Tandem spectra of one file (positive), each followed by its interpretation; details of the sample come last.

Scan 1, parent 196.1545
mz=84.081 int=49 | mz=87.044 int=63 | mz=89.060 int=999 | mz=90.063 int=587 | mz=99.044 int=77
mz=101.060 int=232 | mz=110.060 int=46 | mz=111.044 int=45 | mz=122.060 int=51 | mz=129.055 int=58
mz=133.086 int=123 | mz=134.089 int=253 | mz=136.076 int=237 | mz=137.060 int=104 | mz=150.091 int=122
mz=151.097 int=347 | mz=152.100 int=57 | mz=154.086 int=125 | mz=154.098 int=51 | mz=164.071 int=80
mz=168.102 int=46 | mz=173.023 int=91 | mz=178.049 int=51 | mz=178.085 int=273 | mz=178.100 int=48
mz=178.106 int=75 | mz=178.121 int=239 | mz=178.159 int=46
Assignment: Tentative composition C8H22NO4+. It comes off at 1.1 min.

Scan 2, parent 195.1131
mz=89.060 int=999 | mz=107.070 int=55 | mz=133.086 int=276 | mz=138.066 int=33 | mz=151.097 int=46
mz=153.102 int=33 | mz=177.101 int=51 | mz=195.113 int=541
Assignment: C10H15N2O2+; most likely C10H14N2O2 as [M+H]+. No structure assigned. It comes off at 1.1 min.
Chance of each structure for C10H14N2O2 [M+H]+: O=C1C2CCCN2C(=O)C2CCCN12: 11%; Laccarin, CC(O)=C1C(O)=NC2C1=NCCC2C: 4%; not listed: 85%

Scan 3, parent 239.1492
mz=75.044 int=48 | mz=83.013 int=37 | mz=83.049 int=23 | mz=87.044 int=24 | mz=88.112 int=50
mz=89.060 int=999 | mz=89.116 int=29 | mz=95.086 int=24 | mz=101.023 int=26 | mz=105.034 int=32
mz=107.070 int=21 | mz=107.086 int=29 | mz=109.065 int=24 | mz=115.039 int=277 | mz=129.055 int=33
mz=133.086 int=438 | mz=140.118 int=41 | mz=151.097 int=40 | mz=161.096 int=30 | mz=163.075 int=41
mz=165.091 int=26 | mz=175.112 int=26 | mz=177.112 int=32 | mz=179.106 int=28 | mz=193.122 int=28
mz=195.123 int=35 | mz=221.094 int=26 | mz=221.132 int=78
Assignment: [M+H]+ of C10H22O6, probably pentaethylene glycol, OCCOCCOCCOCCOCCO. It comes off at 1.1 min.
Chance of each structure for C10H22O6 [M+H]+: pentaethylene glycol, OCCOCCOCCOCCOCCO: 83%; not listed: 17%
Fragment ions: 75.044 = C3H7O2+; 89.060 = C4H9O2+ (piece *CCOCCO); 115.039 = C5H7O3+; 133.086 = C6H13O3+ (piece *CCOCCOCCO)

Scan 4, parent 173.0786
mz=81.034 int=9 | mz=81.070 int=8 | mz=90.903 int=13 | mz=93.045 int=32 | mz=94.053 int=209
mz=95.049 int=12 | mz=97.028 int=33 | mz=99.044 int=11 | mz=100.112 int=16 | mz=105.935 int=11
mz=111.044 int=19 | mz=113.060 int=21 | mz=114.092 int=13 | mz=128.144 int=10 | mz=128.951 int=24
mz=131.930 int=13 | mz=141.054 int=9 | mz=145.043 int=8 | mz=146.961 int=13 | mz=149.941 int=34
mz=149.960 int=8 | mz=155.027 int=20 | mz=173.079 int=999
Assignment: Tentative composition C6H14NaO4+. A better scan would help confirm this. It comes off at 1.2 min.

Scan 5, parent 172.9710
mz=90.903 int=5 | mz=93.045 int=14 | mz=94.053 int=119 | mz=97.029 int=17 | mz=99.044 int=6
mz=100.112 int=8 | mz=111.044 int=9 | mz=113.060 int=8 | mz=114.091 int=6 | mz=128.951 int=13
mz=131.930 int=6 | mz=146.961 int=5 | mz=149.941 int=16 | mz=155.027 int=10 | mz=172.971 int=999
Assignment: C5H6BrN2+; most likely C5H5BrN2 as [M+H]+. No structure assigned. It comes off at 1.2 min.
Fragment ions: 93.045 = C5H5N2+ (HBr lost); 94.053 = C5H6N2+•; 172.971 = precursor

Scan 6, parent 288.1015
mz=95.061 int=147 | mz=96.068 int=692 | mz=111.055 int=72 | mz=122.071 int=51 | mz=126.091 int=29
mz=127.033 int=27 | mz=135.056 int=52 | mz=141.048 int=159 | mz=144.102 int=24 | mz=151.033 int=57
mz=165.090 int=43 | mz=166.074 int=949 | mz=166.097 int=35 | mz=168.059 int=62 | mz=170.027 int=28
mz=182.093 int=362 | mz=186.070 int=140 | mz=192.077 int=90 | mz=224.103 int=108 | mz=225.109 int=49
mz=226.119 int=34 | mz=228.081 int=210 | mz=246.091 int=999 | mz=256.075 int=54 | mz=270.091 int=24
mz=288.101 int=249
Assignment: C11H18N3O4S+; most likely C11H17N3O4S as [M+H]+. No structure assigned. It comes off at 1.2 min.
Fragment ions: 95.061 = C5H7N2+; 111.055 = C5H7N2O+; 122.071 = C6H8N3+; 135.056 = C7H7N2O+; 141.048 = C6H9N2S+; 151.033 = C7H7N2S+; 166.074 = C8H10N2O2+•; 168.059 = C7H10N3S+; 182.093 = C8H12N3O2+; 186.070 = C7H12N3OS+; 192.077 = C9H10N3O2+ (C2H8O2S lost); 224.103 = C10H14N3O3+ (CH4OS lost); 228.081 = C9H14N3O2S+ (C2H4O2 lost); 246.091 = C9H16N3O3S+ (C2H2O lost); 256.075 = C10H14N3O3S+ (CH4O lost); 288.101 = precursor

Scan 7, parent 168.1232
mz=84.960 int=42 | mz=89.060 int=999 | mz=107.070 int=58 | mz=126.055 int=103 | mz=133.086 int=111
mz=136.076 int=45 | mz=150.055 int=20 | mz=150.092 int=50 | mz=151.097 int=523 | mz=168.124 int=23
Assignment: [M+NH4]+ of C6H14O4, probably Triethylene glycol, OCCOCCOCCO. It comes off at 1.2 min.
Chance of each structure for C6H14O4 [M+NH4]+: Triethylene glycol, OCCOCCOCCO: 81%; not listed: 19%
Fragment ions: 89.060 = C4H9O2+ (piece *CCOCCO); 107.070 = C4H11O3+ (piece *OCCOCCO); 133.086 = C6H13O3+ (H2O + NH3 lost); 151.097 = C6H15O4+ (NH3 lost); 168.124 = precursor

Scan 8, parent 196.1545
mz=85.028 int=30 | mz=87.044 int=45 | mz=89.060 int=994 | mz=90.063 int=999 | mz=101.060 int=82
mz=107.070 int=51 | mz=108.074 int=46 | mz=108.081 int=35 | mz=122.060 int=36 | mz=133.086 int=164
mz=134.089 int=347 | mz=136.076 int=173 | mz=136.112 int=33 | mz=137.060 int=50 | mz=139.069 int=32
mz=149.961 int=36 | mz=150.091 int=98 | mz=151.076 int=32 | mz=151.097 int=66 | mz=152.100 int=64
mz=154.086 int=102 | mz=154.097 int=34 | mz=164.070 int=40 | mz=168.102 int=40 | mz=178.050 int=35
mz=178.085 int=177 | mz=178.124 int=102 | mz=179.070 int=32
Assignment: Tentative composition C8H22NO4+. It comes off at 1.2 min.

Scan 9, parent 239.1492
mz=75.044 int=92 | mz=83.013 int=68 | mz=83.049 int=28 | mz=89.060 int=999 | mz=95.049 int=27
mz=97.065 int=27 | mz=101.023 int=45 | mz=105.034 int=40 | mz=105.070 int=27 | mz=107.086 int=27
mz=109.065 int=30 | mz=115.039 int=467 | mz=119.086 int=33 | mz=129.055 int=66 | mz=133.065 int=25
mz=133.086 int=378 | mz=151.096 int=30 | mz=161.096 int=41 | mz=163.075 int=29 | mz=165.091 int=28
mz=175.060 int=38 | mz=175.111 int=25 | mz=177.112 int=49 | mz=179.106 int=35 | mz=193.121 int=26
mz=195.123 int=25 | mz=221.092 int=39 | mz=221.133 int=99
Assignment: [M+H]+ of C10H22O6, probably pentaethylene glycol, OCCOCCOCCOCCOCCO. It comes off at 1.2 min.
Chance of each structure for C10H22O6 [M+H]+: pentaethylene glycol, OCCOCCOCCOCCOCCO: 83%; not listed: 17%
Fragment ions: 75.044 = C3H7O2+; 83.013 = C4H3O2+; 89.060 = C4H9O2+ (piece *CCOCCO); 101.023 = C4H5O3+; 105.034 = C7H5O+; 115.039 = C5H7O3+; 129.055 = C6H9O3+; 133.086 = C6H13O3+ (piece *CCOCCOCCO); 177.112 = C8H17O4+ (piece *CCOCCOCCOCCO)

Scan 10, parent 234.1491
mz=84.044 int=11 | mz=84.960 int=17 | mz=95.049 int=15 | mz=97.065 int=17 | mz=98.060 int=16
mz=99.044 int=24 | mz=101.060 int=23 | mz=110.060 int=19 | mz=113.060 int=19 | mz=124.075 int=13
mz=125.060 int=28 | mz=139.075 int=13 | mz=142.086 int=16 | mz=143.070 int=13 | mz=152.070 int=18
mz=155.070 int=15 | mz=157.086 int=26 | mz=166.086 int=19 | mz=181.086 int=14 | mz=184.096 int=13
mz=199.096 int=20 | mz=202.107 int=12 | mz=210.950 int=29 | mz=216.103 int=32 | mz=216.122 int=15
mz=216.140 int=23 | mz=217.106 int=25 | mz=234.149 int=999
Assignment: Tentative composition C14H20NO2+. It comes off at 1.2 min.
Fragment ions: 84.044 = C4H6NO+; 95.049 = C6H7O+; 97.065 = C6H9O+; 98.060 = C5H8NO+; 99.044 = C5H7O2+; 101.060 = C5H9O2+; 110.060 = C6H8NO+; 113.060 = C6H9O2+; 124.075 = C7H10NO+; 125.060 = C7H9O2+; 139.075 = C8H11O2+ (C6H9N lost); 142.086 = C7H12NO2+ (C7H8 lost); 152.070 = C8H10NO2+ (C6H10 lost); 166.086 = C9H12NO2+ (C5H8 lost); 234.149 = precursor

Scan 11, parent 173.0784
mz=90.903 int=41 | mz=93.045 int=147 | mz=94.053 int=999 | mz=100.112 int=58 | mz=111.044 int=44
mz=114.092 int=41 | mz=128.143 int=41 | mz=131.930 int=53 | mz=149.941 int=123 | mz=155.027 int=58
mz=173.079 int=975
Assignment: Tentative composition C6H14NaO4+. A better scan would help confirm this. It comes off at 1.3 min.

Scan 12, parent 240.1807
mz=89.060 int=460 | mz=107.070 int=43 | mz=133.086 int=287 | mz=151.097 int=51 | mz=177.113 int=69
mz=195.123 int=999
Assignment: [M+NH4]+ of C10H22O5, probably 3,6,9,12-Tetraoxatetradecan-1-ol, CCOCCOCCOCCOCCO. It comes off at 1.3 min.
Chance of each structure for C10H22O5 [M+NH4]+: 3,6,9,12-Tetraoxatetradecan-1-ol, CCOCCOCCOCCOCCO: 73%; not listed: 27%
Fragment ions: 89.060 = C4H9O2+; 107.070 = C4H11O3+ (piece *OCCOCCO); 151.097 = C6H15O4+ (piece *OCCOCCOCCO); 177.113 = C8H17O4+ (C2H9NO lost); 195.123 = C8H19O5+ (C2H7N lost)

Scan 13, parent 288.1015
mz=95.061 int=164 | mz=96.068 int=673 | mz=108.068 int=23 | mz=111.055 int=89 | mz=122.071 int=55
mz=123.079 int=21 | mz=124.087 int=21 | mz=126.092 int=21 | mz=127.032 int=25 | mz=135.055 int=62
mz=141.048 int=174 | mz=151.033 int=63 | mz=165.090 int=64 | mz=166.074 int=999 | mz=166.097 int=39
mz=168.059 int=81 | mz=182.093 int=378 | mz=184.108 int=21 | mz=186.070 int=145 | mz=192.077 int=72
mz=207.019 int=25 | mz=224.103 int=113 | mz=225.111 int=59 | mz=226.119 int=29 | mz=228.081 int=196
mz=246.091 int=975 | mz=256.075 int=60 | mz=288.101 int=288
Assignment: C11H18N3O4S+; most likely C11H17N3O4S as [M+H]+. No structure assigned. Likely class: Carboxylic acids and derivatives. It comes off at 1.3 min.
Fragment ions: 95.061 = C5H7N2+; 111.055 = C5H7N2O+; 122.071 = C6H8N3+; 135.055 = C7H7N2O+; 141.048 = C6H9N2S+; 151.033 = C7H7N2S+; 166.074 = C8H10N2O2+•; 168.059 = C7H10N3S+; 182.093 = C8H12N3O2+; 186.070 = C7H12N3OS+; 192.077 = C9H10N3O2+ (C2H8O2S lost); 224.103 = C10H14N3O3+ (CH4OS lost); 228.081 = C9H14N3O2S+ (C2H4O2 lost); 246.091 = C9H16N3O3S+ (C2H2O lost); 256.075 = C10H14N3O3S+ (CH4O lost); 288.101 = precursor

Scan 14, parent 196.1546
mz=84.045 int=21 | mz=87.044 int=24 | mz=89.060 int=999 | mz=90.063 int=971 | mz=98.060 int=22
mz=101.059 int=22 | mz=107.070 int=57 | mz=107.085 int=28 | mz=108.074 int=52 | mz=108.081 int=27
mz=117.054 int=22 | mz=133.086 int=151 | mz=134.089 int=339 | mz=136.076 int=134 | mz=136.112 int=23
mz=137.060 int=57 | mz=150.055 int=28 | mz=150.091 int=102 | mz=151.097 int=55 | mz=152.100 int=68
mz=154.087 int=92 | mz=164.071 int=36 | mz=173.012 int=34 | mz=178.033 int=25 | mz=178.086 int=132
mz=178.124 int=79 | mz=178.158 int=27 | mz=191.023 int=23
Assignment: Tentative composition C8H22NO4+. It comes off at 1.3 min.

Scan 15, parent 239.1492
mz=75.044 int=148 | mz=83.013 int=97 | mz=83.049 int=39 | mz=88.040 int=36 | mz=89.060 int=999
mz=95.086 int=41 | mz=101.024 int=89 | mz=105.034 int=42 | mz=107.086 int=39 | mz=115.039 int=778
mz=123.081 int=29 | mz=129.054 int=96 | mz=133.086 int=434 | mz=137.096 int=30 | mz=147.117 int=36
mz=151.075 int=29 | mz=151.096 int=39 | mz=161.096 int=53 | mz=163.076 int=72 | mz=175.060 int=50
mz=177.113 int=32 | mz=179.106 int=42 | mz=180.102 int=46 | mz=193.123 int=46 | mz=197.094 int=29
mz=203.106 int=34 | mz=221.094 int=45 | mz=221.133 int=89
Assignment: Ranked ion formulas (unconfirmed): C10H23O6+ (score 0.84, explains 72%). The first would be C10H22O6 as [M+H]+. Under C10H23O6+: main product ions: 133.086 C6H13O3+, 129.054 C6H9O3+, 115.039 C5H7O3+, 105.034 C7H5O+, 101.024 C4H5O3+, 95.086 C7H11+, 89.060 C4H9O2+, 83.013 C4H3O2+, 75.044 C3H7O2+. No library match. It comes off at 1.3 min.

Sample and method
Source given for the study: environmental samples
MS platform: Q Exactive
Study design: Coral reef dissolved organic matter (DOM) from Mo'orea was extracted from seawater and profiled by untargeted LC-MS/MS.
Method: Q Exactive LC-MS/MS, PPL extract
Setting: coral reef, Mo'orea
Material: seawater DOM (PPL extract)
Data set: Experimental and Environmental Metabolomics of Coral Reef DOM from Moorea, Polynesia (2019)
